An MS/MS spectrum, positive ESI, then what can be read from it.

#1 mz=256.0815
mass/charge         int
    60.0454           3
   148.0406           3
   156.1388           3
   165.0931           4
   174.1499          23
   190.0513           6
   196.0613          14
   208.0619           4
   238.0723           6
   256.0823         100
Small ions: 60.0454 C2H6NO+. No formula scored well. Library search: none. Retention 3.5 min.

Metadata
Species: Mesorhizobium_sp
MS platform: Q Exactive
Preparation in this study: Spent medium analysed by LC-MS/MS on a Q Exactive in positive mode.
Sample metadata: strain: URHA0056; method: Q Exactive, positive mode, LC-MS/MS; material: spent medium; treatment: bacterial isolate incubation in plant exudates
Title: Avena isolates exudates uptake
Tags: Avena, isolates, exudates, uptake
